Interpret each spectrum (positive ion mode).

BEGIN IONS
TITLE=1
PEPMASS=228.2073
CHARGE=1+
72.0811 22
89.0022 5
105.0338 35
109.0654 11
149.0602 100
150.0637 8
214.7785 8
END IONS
Tentative composition C12H26N3O+. This scan alone may not settle the call. Retention time: 193 s.

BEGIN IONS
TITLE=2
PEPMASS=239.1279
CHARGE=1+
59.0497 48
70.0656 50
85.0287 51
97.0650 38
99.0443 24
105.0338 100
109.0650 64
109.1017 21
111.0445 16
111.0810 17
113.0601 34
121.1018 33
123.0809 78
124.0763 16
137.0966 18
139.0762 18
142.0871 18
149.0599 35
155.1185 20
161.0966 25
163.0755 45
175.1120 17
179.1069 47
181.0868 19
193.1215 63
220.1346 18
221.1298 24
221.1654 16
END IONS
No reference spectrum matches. No formula scored well. Precursor loses CH2O2 to 193.1215, C2H4O2 to 179.1069, CH2O2 + H2O to 175.1120. Fragments with one fitting formula: 139.0762 C8H11O2+, 137.0966 C9H13O+, 123.0809 C8H11O+, 121.1018 C9H13+, 113.0601 C6H9O2+, 111.0810 C7H11O+, 111.0445 C6H7O2+, 109.1017 C8H13+, 109.0650 C7H9O+, 99.0443 C5H7O2+, 97.0650 C6H9O+, 85.0287 C4H5O2+, 70.0656 C4H8N+, 59.0497 C3H7O+. Possible markers: 70.0656 (proline immonium). Retention time: 193 s.

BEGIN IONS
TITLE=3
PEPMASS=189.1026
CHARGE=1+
72.0811 2
91.0542 5 C7H7+
94.0653 2
95.0608 3
96.0446 100 C5H6NO+
96.0810 3
97.0479 18
105.9632 4
107.0494 3
110.0603 5 C6H8NO+
117.0700 2
120.0451 3
120.0811 2
124.0765 4
128.0196 3
131.0860 4
132.0812 4
134.0968 5 C9H12N+
146.0969 9 C10H12N+
148.1129 7
160.0760 5 C10H10NO+
162.1120 2
163.0869 2
163.1239 9
164.1075 4
174.0914 12
END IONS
Ion formula C11H13N2O+; adduct and structure open. This scan alone may not settle the call. Retention time: 193 s.

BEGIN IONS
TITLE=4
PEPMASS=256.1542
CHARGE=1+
59.0496 5 C3H7O+
74.0968 100
89.0596 6 C4H9O2+
95.0857 17 C7H11+
95.8967 4
97.0652 22 C6H9O+
99.0440 9 C5H7O2+
101.0600 11 C5H9O2+
109.1014 6 C8H13+
111.0446 21 C6H7O2+
111.0805 15 C7H11O+
121.1023 7 C9H13+
123.0805 13 C8H11O+
137.0965 13 C9H13O+
143.1181 5
143.8458 4
149.0594 6
155.0811 6
162.9724 5
179.1071 9 C11H15O2+
193.1226 14 C12H17O2+
END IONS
Tentative composition C13H22NO4+. This ion alone may not settle the call. Retention time: 194 s.

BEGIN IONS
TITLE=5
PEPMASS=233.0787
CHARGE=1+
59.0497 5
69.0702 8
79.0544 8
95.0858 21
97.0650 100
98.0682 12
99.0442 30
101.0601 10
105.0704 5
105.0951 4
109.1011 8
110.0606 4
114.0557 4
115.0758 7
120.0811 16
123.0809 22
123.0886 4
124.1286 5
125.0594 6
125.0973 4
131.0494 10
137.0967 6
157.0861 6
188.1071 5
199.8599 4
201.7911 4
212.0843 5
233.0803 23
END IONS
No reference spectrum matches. Ranked ion formulas (unconfirmed): C11H14NaO4+ (80% of fragment height). Fragments with one fitting formula: 157.0861 C8H13O3+, 137.0967 C9H13O+, 123.0809 C8H11O+, 115.0758 C6H11O2+, 109.1011 C8H13+, 105.0704 C8H9+, 101.0601 C5H9O2+, 99.0442 C5H7O2+, 97.0650 C6H9O+, 95.0858 C7H11+, 79.0544 C6H7+, 69.0702 C5H9+, 59.0497 C3H7O+. Retention time: 194 s.

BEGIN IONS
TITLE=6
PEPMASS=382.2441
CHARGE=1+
57.0341 9 C3H5O+
59.0496 16 C3H7O+
67.0546 9 C5H7+
69.0703 10 C5H9+
70.0655 52
72.0812 16
73.0652 8 C4H9O+
86.0967 29
95.0858 27 C7H11+
97.0650 100 C6H9O+
99.0441 22 C5H7O2+
99.0808 10 C6H11O+
101.0600 46 C5H9O2+
113.0600 15 C6H9O2+
115.0754 20 C6H11O2+
115.0869 16
120.0805 13
121.1013 18 C9H13+
123.0806 62 C8H11O+
125.0607 8 C7H9O2+
131.0704 23 C6H11O3+
136.0760 12
137.0968 8 C9H13O+
140.0709 8
141.0664 9
141.0915 23 C8H13O2+
153.0552 8 C8H9O3+
273.9384 8
END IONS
Tentative composition C17H36NO8+. Retention time: 195 s.

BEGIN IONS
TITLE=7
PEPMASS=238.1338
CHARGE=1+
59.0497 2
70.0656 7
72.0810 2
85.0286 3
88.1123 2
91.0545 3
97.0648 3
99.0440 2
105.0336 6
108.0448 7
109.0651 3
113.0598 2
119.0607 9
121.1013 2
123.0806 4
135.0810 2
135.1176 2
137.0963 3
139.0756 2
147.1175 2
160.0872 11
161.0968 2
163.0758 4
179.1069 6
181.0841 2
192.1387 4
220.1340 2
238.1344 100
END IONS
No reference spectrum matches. No formula scored well. Precursor loses C6H6 to 160.0872. Fragments with one fitting formula: 160.0872 C9H10N3+, 147.1175 C11H15+, 135.1176 C10H15+, 121.1013 C9H13+, 119.0607 C7H7N2+, 91.0545 C7H7+, 88.1123 C5H14N+, 72.0810 C4H10N+, 70.0656 C4H8N+, 59.0497 C3H7O+. Possible markers: 91.0545 (benzyl or tropylium), 70.0656 (proline immonium). Retention time: 195 s.

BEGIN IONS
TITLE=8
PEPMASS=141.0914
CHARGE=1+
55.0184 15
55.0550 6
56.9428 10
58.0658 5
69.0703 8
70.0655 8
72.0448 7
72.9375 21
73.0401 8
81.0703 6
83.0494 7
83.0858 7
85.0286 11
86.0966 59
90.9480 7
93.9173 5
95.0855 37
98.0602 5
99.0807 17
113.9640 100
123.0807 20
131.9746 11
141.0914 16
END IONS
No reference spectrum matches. No formula scored well. Precursor loses H2O to 123.0807, C2H2O to 99.0807, CH2O2 to 95.0855, C4H8 to 85.0286. Fragments with one fitting formula: 123.0807 C8H11O+, 99.0807 C6H11O+, 98.0602 C5H8NO+, 95.0855 C7H11+, 85.0286 C4H5O2+, 83.0858 C6H11+, 83.0494 C5H7O+, 81.0703 C6H9+, 73.0401 C2H5N2O+, 72.0448 C3H6NO+, 70.0655 C4H8N+, 69.0703 C5H9+, 55.0550 C4H7+, 55.0184 C3H3O+. Retention time: 195 s.

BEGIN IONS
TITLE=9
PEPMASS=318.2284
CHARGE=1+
59.0497 9 C3H7O+
69.0338 5 C4H5O+
70.0654 8
72.0813 5
79.0545 5 C6H7+
81.0700 7 C6H9+
86.0968 6
95.0856 10 C7H11+
97.0650 100 C6H9O+
99.0443 21 C5H7O2+
99.0807 26 C6H11O+
101.0600 23 C5H9O2+
107.0859 6 C8H11+
109.0648 13 C7H9O+
109.1014 7 C8H13+
111.0443 15 C6H7O2+
111.0809 8 C7H11O+
113.0600 45 C6H9O2+
115.0757 41 C6H11O2+
121.1015 7 C9H13+
123.0808 21 C8H11O+
125.0600 44 C7H9O2+
125.0965 8 C8H13O+
127.0758 25 C7H11O2+
139.0759 6 C8H11O2+
143.0709 16 C7H11O3+
165.0915 7 C10H13O2+
169.0860 7 C9H13O3+
END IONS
Ion C16H32NO5+, likely [M+NH4]+ of C16H28O5; structure open. Retention time: 196 s.

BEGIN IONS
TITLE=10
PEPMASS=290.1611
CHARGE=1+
59.0496 14 C3H7O+
67.0546 11 C5H7+
84.0813 8
95.0492 10 C6H7O+
95.0858 35 C7H11+
97.0650 76 C6H9O+
99.0444 35 C5H7O2+
99.0812 12 C6H11O+
101.0601 33 C5H9O2+
105.0702 8 C8H9+
109.0651 11 C7H9O+
109.1015 21 C8H13+
111.0442 13 C6H7O2+
113.0600 25 C6H9O2+
115.0759 9 C6H11O2+
116.1073 19
120.0811 15
123.0808 35 C8H11O+
127.0757 33 C7H11O2+
137.0962 9 C9H13O+
139.1131 8
149.0961 14 C10H13O+
158.0969 7 C11H12N+
167.1066 13 C10H15O2+
169.0862 100 C9H13O3+
200.1075 12 C13H14NO+
227.1279 16 C12H19O4+
290.1622 23 C13H24NO6+ precursor
END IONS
Ion C13H24NO6+, likely [M+NH4]+ of C13H20O6; structure open. Retention time: 197 s.

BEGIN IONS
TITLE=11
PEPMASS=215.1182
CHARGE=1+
55.0547 2 C4H7+
57.0340 4 C3H5O+
59.0497 2
67.0547 2 C5H7+
69.0704 3 C5H9+
70.0655 4 C4H8N+
72.0812 3 C4H10N+
79.0545 4 C6H7+
81.0702 3 C6H9+
84.0810 3 C5H10N+
88.1122 3
91.0543 4 C7H7+
95.0856 6 C7H11+
97.0649 29 C6H9O+
99.0442 7
101.0601 3
109.0762 5 C6H9N2+
116.0709 8
121.1019 2
123.0807 15 C8H11O+
133.1015 3 C10H13+
137.0714 55 C7H9N2O+
137.0969 3 C9H13O+
158.0969 2 C11H12N+
172.1114 3
174.0916 2 C11H12NO+
198.0928 3 C13H12NO+
215.1183 100 C13H15N2O+ precursor
END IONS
[M+H]+ of C13H14N2O; a weak lead is Butrepyrazinone, Cc1nc(Cc2ccccc2)c(=O)[nH]c1C or something close to it. Retention time: 201 s.
Candidates for C13H14N2O [M+H]+, with the chance of each: 0.39 Butrepyrazinone, Cc1nc(Cc2ccccc2)c(=O)[nH]c1C | 0.04 5-benzyl-4,6-dimethyl-1H-pyrimidin-2-one, Cc1nc(=O)[nH]c(C)c1Cc1ccccc1 | 0.57 something else

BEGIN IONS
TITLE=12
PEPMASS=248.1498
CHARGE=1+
55.0548 20 C4H7+
57.0341 53 C3H5O+
59.0496 26 C3H7O+
70.0654 35
71.0495 22 C4H7O+
81.0700 23 C6H9+
97.0649 51 C6H9O+
99.0441 55 C5H7O2+
101.0600 50 C5H9O2+
111.0806 65 C7H11O+
113.0600 100 C6H9O2+
120.0812 21
123.1175 40 C9H15+
124.0872 72
150.0918 21 C9H12NO+
155.1064 22 C9H15O2+
161.0599 36
167.1431 37
174.0916 19
188.1089 24
189.0549 76
189.1041 21
202.1232 21
203.1053 97
206.0824 36
230.1184 45
230.1537 26
231.1008 24
END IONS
Tentative composition C11H22NO5+. Retention time: 202 s.

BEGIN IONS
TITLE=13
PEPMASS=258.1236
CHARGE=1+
70.0656 3
72.0811 3
97.0654 2
113.0595 3
121.1017 3
123.0808 6 C8H11O+
137.0969 2
177.1281 2
187.0871 100 C11H11N2O+
188.0906 6
195.1395 3
213.1025 16 C13H13N2O+
241.0992 2
258.1246 63 C14H16N3O2+ precursor
END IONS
Ion C14H16N3O2+, likely [M+H]+ of C14H15N3O2; structure open. Retention time: 203 s.

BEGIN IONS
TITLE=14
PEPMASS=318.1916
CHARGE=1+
55.0548 6 C4H7+
57.0340 5 C3H5O+
59.0497 8 C3H7O+
69.0702 4
70.0655 5
73.0653 4 C4H9O+
95.0856 11 C7H11+
97.0649 66 C6H9O+
98.0683 5
99.0442 100 C5H7O2+
99.0806 13 C6H11O+
100.0475 10
101.0598 21 C5H9O2+
109.0649 8 C7H9O+
109.1014 5 C8H13+
111.0442 4
111.0807 4
113.0599 22 C6H9O2+
115.0757 27 C6H11O2+
120.0810 3
121.1015 3
123.0807 16 C8H11O+
125.0599 8 C7H9O2+
127.0757 10 C7H11O2+
137.0971 5 C9H13O+
145.0500 4
157.0862 14 C8H13O3+
169.0863 5 C9H13O3+
END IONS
Ion C15H28NO6+, likely [M+NH4]+ of C15H24O6; structure open. Retention time: 203 s.
Candidates for C15H24O6 [M+NH4]+, with the chance of each: 0.11 CC=COC1C(C2COC(C)(C)O2)OC2OC(C)(C)OC21 | 0.89 something else

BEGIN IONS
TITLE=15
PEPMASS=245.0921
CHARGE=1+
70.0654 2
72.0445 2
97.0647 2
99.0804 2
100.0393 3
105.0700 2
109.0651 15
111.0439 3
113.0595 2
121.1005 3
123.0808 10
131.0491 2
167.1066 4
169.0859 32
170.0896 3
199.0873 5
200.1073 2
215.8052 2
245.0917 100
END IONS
Ion formula C13H13N2O3+; adduct and structure open. Retention time: 204 s.

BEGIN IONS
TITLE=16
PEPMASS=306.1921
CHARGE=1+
55.0547 10 C4H7+
57.0343 5 C3H5O+
59.0496 9 C3H7O+
67.0547 16 C5H7+
69.0703 10 C5H9+
70.8937 4
71.0495 8 C4H7O+
72.0810 12
79.0545 13 C6H7+
80.0027 4
83.0494 4 C5H7O+
86.0965 18
93.0701 5 C7H9+
95.0493 8 C6H7O+
95.0858 8 C7H11+
97.0650 37 C6H9O+
99.0441 11 C5H7O2+
101.0601 13 C5H9O2+
106.0827 4
108.0818 4
109.0644 5 C7H9O+
111.0807 21 C7H11O+
113.0599 100 C6H9O2+
120.0812 6
123.0804 11 C8H11O+
139.0758 5 C8H11O2+
169.0863 5
193.0986 5
END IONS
Ion C14H28NO6+, likely [M+NH4]+ of C14H24O6; structure open. This scan alone may not settle the call. Retention time: 204 s.

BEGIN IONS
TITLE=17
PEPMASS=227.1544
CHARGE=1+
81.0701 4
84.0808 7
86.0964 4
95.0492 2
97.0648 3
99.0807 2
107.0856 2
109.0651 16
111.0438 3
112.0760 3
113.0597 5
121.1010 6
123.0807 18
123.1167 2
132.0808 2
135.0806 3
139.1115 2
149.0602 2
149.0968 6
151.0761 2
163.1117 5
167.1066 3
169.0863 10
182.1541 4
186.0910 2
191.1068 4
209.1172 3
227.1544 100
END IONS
Tentative composition C15H19N2+. This scan alone may not settle the call. Retention time: 205 s.

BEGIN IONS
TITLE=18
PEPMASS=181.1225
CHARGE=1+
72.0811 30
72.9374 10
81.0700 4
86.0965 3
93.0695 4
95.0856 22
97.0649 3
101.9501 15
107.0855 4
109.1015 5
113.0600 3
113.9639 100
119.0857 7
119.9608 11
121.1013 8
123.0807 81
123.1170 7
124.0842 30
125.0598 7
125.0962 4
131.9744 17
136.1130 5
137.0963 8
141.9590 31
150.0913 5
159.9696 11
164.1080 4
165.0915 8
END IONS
Ion formula C11H17O2+; adduct and structure open. This scan alone may not settle the call. Some main peaks are unassigned, so the spectrum may be mixed. Retention time: 207 s.

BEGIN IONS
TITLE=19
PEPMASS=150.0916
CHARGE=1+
57.0342 12 C3H5O+
57.0704 31 C4H9+
58.0658 39 C3H8N+
59.0735 39
67.0547 17 C5H7+
69.0703 19 C5H9+
82.0142 25
85.0649 26 C5H9O+
86.9929 19
93.0701 24 C7H9+
96.0447 45 C5H6NO+
100.0246 54
101.0254 19
102.0222 18
105.0037 19
107.0858 32 C8H11+
109.0655 17 C7H9O+
109.1015 29
110.0089 47
110.0603 21 C6H8NO+
110.0968 12
111.0807 32 C7H11O+
124.0761 63 C7H10NO+
124.1125 38
128.0196 100
129.0207 51
130.0173 25
137.0841 52 C8H11NO+•
END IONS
Ion formula C9H12NO+; adduct and structure open. Retention time: 209 s.

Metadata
Sample origin: Homo sapiens
MS platform: Q Exactive
Method: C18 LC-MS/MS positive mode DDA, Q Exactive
Treatment: hydrogen peroxide bleaching
Material: tooth crown (enamel and dentin)
Study: phase 3 300 human teeth samples
